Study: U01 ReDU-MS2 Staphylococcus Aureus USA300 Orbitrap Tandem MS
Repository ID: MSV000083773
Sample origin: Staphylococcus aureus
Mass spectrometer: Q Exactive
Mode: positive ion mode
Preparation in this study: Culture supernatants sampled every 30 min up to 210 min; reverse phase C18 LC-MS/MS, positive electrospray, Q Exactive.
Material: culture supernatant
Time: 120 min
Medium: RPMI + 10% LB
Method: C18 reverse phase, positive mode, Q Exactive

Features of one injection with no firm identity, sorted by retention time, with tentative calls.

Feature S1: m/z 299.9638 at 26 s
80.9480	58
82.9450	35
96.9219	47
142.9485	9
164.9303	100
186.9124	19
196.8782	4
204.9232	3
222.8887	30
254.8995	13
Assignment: Reads as inorganic or metal-containing ion. Estimated probability 0.65.

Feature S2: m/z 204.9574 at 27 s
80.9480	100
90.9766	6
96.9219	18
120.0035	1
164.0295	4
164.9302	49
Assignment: Reads as inorganic or metal-containing ion. Estimated probability 0.65.

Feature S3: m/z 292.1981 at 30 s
60.0561	4
80.9480	20
82.9451	5
116.0708	4	C5H10NO2+
118.0865	100	C5H12NO2+
119.0899	6
164.9302	8
175.1193	54	C6H15N4O2+
176.1225	4
177.0250	15
Assignment: Tentative composition C11H26N5O4+. Another ion of the same compound would help confirm this. Estimated probability 0.59.

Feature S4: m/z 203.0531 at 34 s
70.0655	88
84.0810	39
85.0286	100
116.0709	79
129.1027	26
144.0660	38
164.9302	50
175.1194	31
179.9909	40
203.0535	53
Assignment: No confident match or formula.

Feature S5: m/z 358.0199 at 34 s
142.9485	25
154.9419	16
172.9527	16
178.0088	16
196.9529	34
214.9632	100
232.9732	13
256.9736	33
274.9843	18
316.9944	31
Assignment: Reads as inorganic or metal-containing ion. Estimated probability 0.80.

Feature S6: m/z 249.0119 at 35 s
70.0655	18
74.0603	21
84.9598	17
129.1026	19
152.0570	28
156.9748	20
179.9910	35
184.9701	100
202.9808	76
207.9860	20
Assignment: Unknown.

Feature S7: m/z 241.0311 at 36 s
73.0287	12	C3H5O2+
74.0239	31	C2H4NO2+
120.0117	70	C3H6NO2S+
122.0273	40	C3H8NO2S+
151.9837	100	C3H6NO2S2+ (C3H7NO2 lost)
153.9992	10	C3H8NO2S2+ (C3H5NO2 lost)
161.0285	12
191.0393	25
200.0448	46
241.0311	34	C6H13N2O4S2+ (precursor)
Assignment: [M+H]+ of C6H12N2O4S2; probably Cystine, NC(CSSCC(N)C(=O)O)C(=O)O or a near isomer. Likely class: Carboxylic acids and derivatives. Estimated probability 0.85.
Structure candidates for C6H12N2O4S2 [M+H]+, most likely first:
- Cystine, NC(CSSCC(N)C(=O)O)C(=O)O, p=0.33
- not listed, p=0.67

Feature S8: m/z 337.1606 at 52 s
70.0655	47	C4H8N+
72.0811	72	C4H10N+
84.0809	52	C5H10N+
86.0965	35	C5H12N+
118.0865	97	C5H12NO2+
129.1026	96	C6H13N2O+
171.1130	59	C8H15N2O2+
175.1081	72	C7H15N2O3+
217.1185	100	C9H17N2O4+
253.1182	41	C12H17N2O4+ (CH8O4 lost)
Assignment: C13H25N2O8+; most likely C13H24N2O8 as [M+H]+. No structure assigned. Likely class: Carboxylic acids and derivatives. Estimated probability 0.89.
